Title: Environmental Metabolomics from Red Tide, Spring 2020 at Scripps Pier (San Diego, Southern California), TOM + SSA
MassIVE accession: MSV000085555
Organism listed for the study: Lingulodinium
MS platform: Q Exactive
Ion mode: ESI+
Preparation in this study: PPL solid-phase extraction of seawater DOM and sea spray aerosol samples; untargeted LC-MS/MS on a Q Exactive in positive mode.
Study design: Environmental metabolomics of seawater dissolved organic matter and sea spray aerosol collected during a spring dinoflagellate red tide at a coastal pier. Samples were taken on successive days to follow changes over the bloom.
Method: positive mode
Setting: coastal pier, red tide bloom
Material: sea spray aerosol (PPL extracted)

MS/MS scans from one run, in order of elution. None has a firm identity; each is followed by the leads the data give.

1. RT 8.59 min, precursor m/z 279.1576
	81.0705[11%] C6H9+
	83.0497[7%] C5H7O+
	93.0704[9%] C7H9+
	95.0496[9%] C6H7O+
	95.0860[17%] C7H11+
	99.0444[7%] C5H7O2+
	105.0701[7%] C8H9+
	107.0858[13%] C8H11+
	109.0651[11%] C7H9O+
	109.1016[13%] C8H13+
	119.0860[10%] C9H11+
	121.1015[10%]
	123.0807[14%]
	123.1169[6%] C9H15+
	133.1012[11%]
	135.0805[7%]
	137.0961[9%]
	139.0753[6%] C8H11O2+
	145.1010[8%] C11H13+
	147.1166[7%] C11H15+
	149.0235[12%]
	149.0961[7%]
	151.0755[7%] C9H11O2+
	159.1168[8%] C12H15+
	161.1320[7%] C12H17+
	163.1116[7%] C11H15O+
	165.0908[13%] C10H13O2+
	201.1271[7%] C14H17O+ (loss of H7NaO3)
	219.0570[50%]
	219.1382[13%] C14H19O2+ (loss of H5NaO2)
	233.1537[11%]
	243.1383[6%]
	243.1740[8%]
	261.1487[22%]
	261.1848[16%]
	279.1573[100%] C14H24NaO4+ precursor
ID: Ion formula probably C14H24NaO4+.

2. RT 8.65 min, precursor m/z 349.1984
	79.0549[4%] C6H7+
	81.0704[9%] C6H9+
	83.0497[4%] C5H7O+
	85.0654[5%] C5H9O+
	93.0703[6%] C7H9+
	95.0497[7%] C6H7O+
	95.0861[9%] C7H11+
	97.0654[7%] C6H9O+
	99.0447[6%] C5H7O2+
	105.0701[6%] C8H9+
	107.0861[8%] C8H11+
	109.0651[7%] C7H9O+
	109.1017[6%] C8H13+
	111.0807[7%] C7H11O+
	113.0601[7%] C6H9O2+
	119.0860[5%] C9H11+
	121.1015[5%]
	123.0808[10%]
	125.0963[5%] C8H13O+
	127.0755[6%] C7H11O2+
	133.1015[6%]
	135.0804[5%]
	135.1168[4%] C10H15+
	137.0963[7%]
	139.0755[5%] C8H11O2+
	145.1008[5%] C11H13+
	147.1171[4%] C11H15+
	149.0960[5%]
	159.1166[5%] C12H15+
	161.0961[4%] C11H13O+
	165.0908[4%] C10H13O2+
	233.1537[9%] C15H21O2+
	251.1640[14%] C15H23O3+ (loss of C3H7NaO2)
	269.1750[4%] C15H25O4+ (loss of C3H5NaO)
	331.1898[7%] C18H28NaO4+ (loss of H2O)
	349.1988[100%] C18H30NaO5+ precursor
ID: Ion C18H30NaO5+, likely [M+Na]+ of C18H30O5; structure open.

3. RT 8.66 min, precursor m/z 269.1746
	81.0705[64%] C6H9+
	83.0861[22%] C6H11+
	85.0654[34%] C5H9O+
	91.0547[19%] C7H7+
	93.0704[39%] C7H9+
	95.0860[69%] C7H11+
	97.0653[29%] C6H9O+
	97.1016[26%] C7H13+
	100.0761[100%]
	105.0703[18%] C8H9+
	107.0859[45%] C8H11+
	109.1015[67%] C8H13+
	111.0444[19%] C6H7O2+
	119.0857[22%] C9H11+
	121.1014[49%]
	123.0806[25%]
	123.1171[29%] C9H15+
	125.0963[32%] C8H13O+
	131.0856[20%] C10H11+
	133.1013[36%]
	135.1169[35%] C10H15+
	137.0963[20%]
	145.1013[21%] C11H13+
	147.1170[20%] C11H15+
	149.0961[21%]
	149.1326[25%] C11H17+
	159.1167[21%] C12H15+
	173.1329[20%] C13H17+ (loss of C2H8O4)
	191.1430[19%] C13H19O+ (loss of C2H6O3)
	209.1531[18%]
	215.1793[19%]
	233.1538[38%] C15H21O2+ (loss of 2 H2O)
	233.1895[23%]
	251.1645[43%] C15H23O3+ (loss of H2O)
	251.2010[73%]
	269.1756[19%] C15H25O4+ precursor
ID: The ion is C15H25O4+.

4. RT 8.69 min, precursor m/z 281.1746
	79.0548[18%] C6H7+
	81.0705[35%] C6H9+
	83.0498[17%] C5H7O+
	93.0704[26%] C7H9+
	95.0495[20%] C6H7O+
	95.0860[46%] C7H11+
	97.0652[19%] C6H9O+
	98.9846[100%]
	99.0446[17%] C5H7O2+
	107.0859[37%] C8H11+
	109.0652[26%] C7H9O+
	109.1015[30%] C8H13+
	111.0807[17%] C7H11O+
	113.0599[20%] C6H9O2+
	119.0858[26%] C9H11+
	121.1014[32%]
	123.0806[29%]
	123.1172[17%] C9H15+
	133.1013[35%]
	135.0804[16%]
	137.0962[18%]
	145.1009[16%] C11H13+
	147.1167[25%] C11H15+
	149.0964[19%]
	151.0753[17%] C9H11O2+
	161.0959[17%] C11H13O+
	161.1324[20%] C12H17+
	165.0907[18%] C10H13O2+
	203.1428[19%] C14H19O+ (loss of C2H6O3)
	217.1590[20%] C15H21O+ (loss of CH2O2 + H2O)
	221.1536[20%] C14H21O2+ (loss of C2H4O2)
	235.1693[24%] C15H23O2+ (loss of CH2O2)
	245.1536[30%] C16H21O2+ (loss of 2 H2O)
	263.1646[60%] C16H23O3+ (loss of H2O)
	263.2007[18%]
	281.1744[64%] C16H25O4+ precursor
ID: The ion is C16H25O4+.

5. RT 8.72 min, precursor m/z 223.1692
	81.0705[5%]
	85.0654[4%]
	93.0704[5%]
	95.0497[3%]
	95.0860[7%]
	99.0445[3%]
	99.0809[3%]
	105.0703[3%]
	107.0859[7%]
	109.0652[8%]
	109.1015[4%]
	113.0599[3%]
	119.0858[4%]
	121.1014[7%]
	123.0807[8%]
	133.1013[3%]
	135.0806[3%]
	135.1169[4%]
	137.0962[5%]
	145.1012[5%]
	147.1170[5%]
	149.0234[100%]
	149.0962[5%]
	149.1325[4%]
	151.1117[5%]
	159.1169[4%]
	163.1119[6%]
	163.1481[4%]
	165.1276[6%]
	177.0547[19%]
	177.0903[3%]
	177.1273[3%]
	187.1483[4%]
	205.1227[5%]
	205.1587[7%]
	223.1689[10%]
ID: The ion is C14H23O2+. Much of the strong signal is not assigned to this ion.

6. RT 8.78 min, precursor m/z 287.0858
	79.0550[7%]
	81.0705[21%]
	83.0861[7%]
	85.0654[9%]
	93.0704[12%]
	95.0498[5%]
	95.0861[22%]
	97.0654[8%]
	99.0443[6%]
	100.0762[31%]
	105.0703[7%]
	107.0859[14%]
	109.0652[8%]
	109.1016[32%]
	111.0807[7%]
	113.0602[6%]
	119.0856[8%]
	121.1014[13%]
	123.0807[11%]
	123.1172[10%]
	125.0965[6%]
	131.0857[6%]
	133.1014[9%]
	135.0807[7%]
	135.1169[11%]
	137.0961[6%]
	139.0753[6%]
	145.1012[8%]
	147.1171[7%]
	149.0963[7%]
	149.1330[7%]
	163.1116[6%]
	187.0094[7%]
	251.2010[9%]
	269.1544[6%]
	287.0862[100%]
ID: By mass alone: 145.1012 C11H13+, 131.0857 C10H11+, 119.0856 C9H11+, 109.0652 C7H9O+, 107.0859 C8H11+, 105.0703 C8H9+, 100.0762 C5H10NO+, 99.0443 C5H7O2+, 95.0861 C7H11+, 95.0498 C6H7O+, 93.0704 C7H9+, 85.0654 C5H9O+, 83.0861 C6H11+, 81.0705 C6H9+, 79.0550 C6H7+.

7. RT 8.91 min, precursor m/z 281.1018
	81.0705[17%] C6H9+
	91.0547[10%] C7H7+
	93.0705[12%] C7H9+
	95.0497[7%] C6H7O+
	95.0860[19%] C7H11+
	97.0288[10%] C5H5O2+
	97.0653[7%] C6H9O+
	99.0445[8%] C5H7O2+
	105.0703[10%] C8H9+
	107.0859[16%] C8H11+
	109.0650[13%] C7H9O+
	109.1015[20%] C8H13+
	111.0807[8%] C7H11O+
	119.0494[100%] C8H7O+
	119.0857[11%] C9H11+
	121.1013[14%]
	123.0807[10%]
	123.1171[7%]
	133.1012[10%]
	135.0802[8%]
	135.1168[11%] C10H15+
	137.0597[10%] C8H9O2+
	137.0962[8%]
	147.1171[8%] C11H15+
	151.0754[8%] C9H11O2+
	161.1325[6%]
	175.1125[7%] C12H15O+
	175.1483[6%]
	203.1430[10%]
	207.1375[6%]
	217.1580[7%]
	221.1532[10%]
	235.1694[10%]
	245.1537[11%]
	263.1645[27%]
	263.2003[11%]
ID: Ion C14H17O6+, likely [M+H]+ of C14H16O6; structure open.

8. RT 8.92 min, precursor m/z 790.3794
	79.0549[2%]
	81.0341[2%]
	83.0498[3%]
	85.0290[2%]
	93.0704[5%] C7H9+
	95.0496[1%]
	105.0703[100%] C8H9+
	111.0444[3%]
	119.0494[3%]
	121.0650[37%] C8H9O+
	129.0548[4%] C6H9O3+
	147.0652[6%] C6H11O4+
	267.1226[7%] C14H19O5+
	281.1017[1%]
	369.1705[1%]
	387.1802[17%]
ID: Ion C44H56NO12+, likely [2M+NH4]+ of C22H26O6; structure open. Another ion of the same compound would help confirm this.

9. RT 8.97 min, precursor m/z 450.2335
	81.0705[36%] C6H9+
	83.0861[21%] C6H11+
	93.0704[17%] C7H9+
	95.0861[43%] C7H11+
	97.0653[15%] C6H9O+
	97.1017[23%] C7H13+
	99.0443[10%] C5H7O2+
	105.0703[14%] C8H9+
	107.0860[23%] C8H11+
	109.0654[8%] C7H9O+
	109.1016[34%] C8H13+
	111.0810[12%] C7H11O+
	111.1172[12%] C8H15+
	115.0754[10%] C6H11O2+
	119.0859[24%] C9H11+
	121.1015[17%]
	123.0807[39%]
	123.1171[16%] C9H15+
	125.0964[13%] C8H13O+
	133.1013[34%]
	135.1170[14%] C10H15+
	137.0964[27%]
	141.0911[32%] C8H13O2+
	147.1169[31%] C11H15+
	149.1326[19%] C11H17+
	151.1118[20%] C10H15O+
	155.1068[14%] C9H15O2+
	161.1327[13%] C12H17+
	163.1482[17%] C12H19+
	165.1639[36%] C12H21+
	169.1224[8%] C10H17O2+
	189.1638[100%] C14H21+
	207.1745[93%] C14H23O+
	225.1848[11%] C14H25O2+
	329.1964[17%] C17H29O6+
	409.1626[42%]
ID: Ion formula probably C20H36NO10+.

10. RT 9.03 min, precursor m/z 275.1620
	81.0704[5%] C6H9+
	83.0497[3%] C5H7O+
	93.0704[5%] C7H9+
	95.0860[7%] C7H11+
	99.0446[10%] C5H7O2+
	105.0702[4%] C8H9+
	107.0859[5%] C8H11+
	109.0653[5%] C7H9O+
	109.1016[4%] C8H13+
	113.0597[3%] C6H9O2+
	119.0857[5%] C9H11+
	121.1014[5%]
	123.0807[4%]
	127.0392[10%] C6H7O3+
	133.1014[6%]
	135.0806[3%]
	135.1171[3%] C10H15+
	137.0961[4%]
	145.1011[3%] C11H13+
	147.1165[3%] C11H15+
	155.0340[9%]
	155.0701[3%] C8H11O3+
	159.1168[4%] C12H15+
	161.0961[3%] C11H13O+
	161.1324[3%] C12H17+
	163.1118[3%] C11H15O+
	173.0447[28%]
	201.0758[14%]
	203.1432[3%] C14H19O+ (loss of CH5NaO2)
	215.1065[4%]
	215.1427[4%]
	221.1536[4%] C14H21O2+ (loss of CH3NaO)
	229.1063[12%]
	257.1132[3%]
	257.1536[6%]
	275.1619[100%] C15H24NaO3+ precursor
ID: Ion C15H24NaO3+, likely [M+Na]+ of C15H24O3; structure open. Another ion of the same compound would help confirm this.

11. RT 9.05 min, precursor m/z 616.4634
	79.0548[2%]
	81.0706[4%]
	83.0498[2%]
	87.0447[4%]
	89.0604[2%]
	95.0496[4%]
	95.0861[3%]
	97.0652[4%] C6H9O+
	99.0447[3%]
	99.0810[6%] C6H11O+
	101.0967[5%] C6H13O+
	105.0704[2%]
	107.0857[5%] C8H11+
	109.0652[3%]
	109.1018[3%]
	111.0812[3%]
	113.0605[3%]
	115.0756[17%] C6H11O2+
	117.0913[100%] C6H13O2+
	119.0496[5%] C8H7O+
	121.0653[2%]
	121.1018[4%]
	123.0806[5%]
	125.0965[3%]
	133.1014[3%]
	135.0808[2%]
	137.0964[2%]
	139.0754[3%]
	145.1013[2%]
	153.0910[3%]
	161.0964[3%]
	175.1331[44%] C9H19O3+
	191.1069[2%]
	233.1748[18%] C12H25O4+
	251.1853[2%]
	291.2183[5%] C15H31O5+
ID: [M+NH4]+ of C30H62O11; best candidate, uncertain: PPG (10), CC(O)COC(C)COC(C)COC(C)COC(C)COC(C)COC(C)COC(C)COC(C)COC(C)CO.
Ranked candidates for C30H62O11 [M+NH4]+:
  0.67 PPG (10), CC(O)COC(C)COC(C)COC(C)COC(C)COC(C)COC(C)COC(C)COC(C)COC(C)CO
  0.07 CC(O)COC(C)COC(C)COC(C)COC(C)COCC(C)OCC(C)OCC(C)OCC(C)OCC(C)O
  0.26 something else

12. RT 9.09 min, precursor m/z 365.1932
	79.0549[19%] C6H7+
	81.0705[37%] C6H9+
	83.0497[15%] C5H7O+
	85.0654[19%] C5H9O+
	91.0547[16%] C7H7+
	93.0705[29%] C7H9+
	95.0498[19%] C6H7O+
	95.0861[42%] C7H11+
	97.0653[24%] C6H9O+
	99.0445[28%] C5H7O2+
	99.0810[14%] C6H11O+
	101.0600[16%] C5H9O2+
	105.0703[19%] C8H9+
	107.0861[30%] C8H11+
	109.0651[26%] C7H9O+
	109.1015[29%] C8H13+
	111.0808[19%] C7H11O+
	113.0601[22%] C6H9O2+
	119.0858[20%] C9H11+
	121.1015[25%]
	123.0807[30%]
	125.0600[14%] C7H9O2+
	125.0963[18%] C8H13O+
	127.0756[15%] C7H11O2+
	133.1011[19%]
	135.0805[14%]
	137.0962[21%]
	139.0755[18%] C8H11O2+
	145.1011[14%] C11H13+
	147.1172[17%] C11H15+
	149.0965[15%]
	153.0910[17%] C9H13O2+
	165.0910[15%] C10H13O2+
	171.1378[15%] C10H19O2+
	347.2225[17%]
	365.1933[100%] C18H30NaO6+ precursor
ID: Ion formula probably C18H30NaO6+. The call may need more than this one scan.

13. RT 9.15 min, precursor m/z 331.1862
	81.0705[20%] C6H9+
	93.0705[19%] C7H9+
	95.0497[14%] C6H7O+
	95.0861[27%] C7H11+
	99.0446[15%] C5H7O2+
	105.0704[16%] C8H9+
	107.0860[34%] C8H11+
	109.1016[20%] C8H13+
	119.0858[40%] C9H11+
	121.1015[20%]
	123.0808[15%]
	131.0856[17%] C10H11+
	132.0938[16%] C10H12+•
	133.1013[43%]
	135.0807[15%]
	137.0961[13%]
	145.1013[15%] C11H13+
	147.1169[25%] C11H15+
	149.0962[13%]
	159.1170[27%] C12H15+
	161.0962[19%] C11H13O+
	163.1118[27%] C11H15O+
	165.0911[45%] C10H13O2+
	171.1167[18%] C13H15+
	173.0961[14%] C12H13O+
	173.1327[30%] C13H17+
	175.1118[18%] C12H15O+
	177.0911[16%] C11H13O2+
	180.1146[100%] C11H16O2+•
	193.1225[35%] C12H17O2+
	207.1376[14%]
	219.1381[87%] C14H19O2+
	220.1459[26%] C14H20O2+•
	233.1538[36%]
	314.1595[24%]
	331.1888[56%] C15H27N2O6+ precursor
ID: Ion formula probably C15H27N2O6+. Another ion of the same compound would help confirm this.

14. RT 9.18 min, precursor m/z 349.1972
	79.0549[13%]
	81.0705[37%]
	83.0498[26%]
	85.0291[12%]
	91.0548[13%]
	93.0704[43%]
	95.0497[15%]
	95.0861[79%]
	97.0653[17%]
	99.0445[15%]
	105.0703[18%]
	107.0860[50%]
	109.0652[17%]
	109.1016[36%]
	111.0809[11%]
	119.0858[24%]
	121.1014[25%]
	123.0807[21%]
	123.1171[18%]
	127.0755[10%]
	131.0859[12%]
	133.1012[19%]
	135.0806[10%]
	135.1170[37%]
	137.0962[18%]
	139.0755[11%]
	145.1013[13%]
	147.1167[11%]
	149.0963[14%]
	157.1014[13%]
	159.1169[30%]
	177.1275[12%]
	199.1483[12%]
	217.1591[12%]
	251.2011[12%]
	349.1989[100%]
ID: By mass alone: 159.1169 C12H15+, 157.1014 C12H13+, 145.1013 C11H13+, 135.1170 C10H15+, 131.0859 C10H11+, 127.0755 C7H11O2+, 123.1171 C9H15+, 119.0858 C9H11+, 111.0809 C7H11O+, 109.1016 C8H13+, 109.0652 C7H9O+, 107.0860 C8H11+, 105.0703 C8H9+, 99.0445 C5H7O2+, 97.0653 C6H9O+, 95.0861 C7H11+, 95.0497 C6H7O+, 93.0704 C7H9+, 91.0548 C7H7+, 85.0291 C4H5O2+, 83.0498 C5H7O+, 81.0705 C6H9+, 79.0549 C6H7+. Often a marker: 91.0548 (benzyl or tropylium); isomers are possible.

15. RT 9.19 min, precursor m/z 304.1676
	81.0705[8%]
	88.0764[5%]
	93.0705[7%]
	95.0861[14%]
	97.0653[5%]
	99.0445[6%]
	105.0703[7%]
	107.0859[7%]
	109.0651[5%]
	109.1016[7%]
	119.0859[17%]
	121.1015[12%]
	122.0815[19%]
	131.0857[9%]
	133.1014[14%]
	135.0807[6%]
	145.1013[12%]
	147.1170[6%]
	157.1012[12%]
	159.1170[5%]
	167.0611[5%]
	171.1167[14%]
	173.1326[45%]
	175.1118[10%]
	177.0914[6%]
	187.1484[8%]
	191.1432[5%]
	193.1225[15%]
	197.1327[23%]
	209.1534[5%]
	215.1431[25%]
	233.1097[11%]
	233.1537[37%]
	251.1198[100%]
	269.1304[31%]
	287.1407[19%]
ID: Precursor loses H2O + NH3 to 269.1304. By mass alone: 173.1326 C13H17+, 159.1170 C12H15+, 157.1012 C12H13+, 147.1170 C11H15+, 145.1013 C11H13+, 131.0857 C10H11+, 122.0815 C4H12NO3+, 119.0859 C9H11+, 109.1016 C8H13+, 107.0859 C8H11+, 105.0703 C8H9+, 99.0445 C5H7O2+, 97.0653 C6H9O+, 95.0861 C7H11+, 93.0705 C7H9+, 88.0764 C4H10NO+, 81.0705 C6H9+.

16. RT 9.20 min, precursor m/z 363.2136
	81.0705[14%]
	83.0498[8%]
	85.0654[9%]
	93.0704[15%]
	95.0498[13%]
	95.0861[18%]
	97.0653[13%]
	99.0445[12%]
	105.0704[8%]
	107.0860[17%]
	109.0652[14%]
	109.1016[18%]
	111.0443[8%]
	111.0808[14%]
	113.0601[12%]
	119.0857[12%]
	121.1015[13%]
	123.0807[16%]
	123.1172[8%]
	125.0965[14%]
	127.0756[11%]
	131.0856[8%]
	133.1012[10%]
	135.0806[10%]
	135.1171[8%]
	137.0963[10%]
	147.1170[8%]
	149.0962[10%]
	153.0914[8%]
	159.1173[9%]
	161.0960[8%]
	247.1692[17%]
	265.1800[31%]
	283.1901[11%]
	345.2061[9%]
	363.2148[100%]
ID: By mass alone: 159.1173 C12H15+, 153.0914 C9H13O2+, 147.1170 C11H15+, 135.1171 C10H15+, 131.0856 C10H11+, 127.0756 C7H11O2+, 125.0965 C8H13O+, 123.1172 C9H15+, 119.0857 C9H11+, 113.0601 C6H9O2+, 111.0808 C7H11O+, 111.0443 C6H7O2+, 109.1016 C8H13+, 109.0652 C7H9O+, 107.0860 C8H11+, 105.0704 C8H9+, 99.0445 C5H7O2+, 97.0653 C6H9O+, 95.0861 C7H11+, 95.0498 C6H7O+, 93.0704 C7H9+, 85.0654 C5H9O+, 83.0498 C5H7O+, 81.0705 C6H9+.
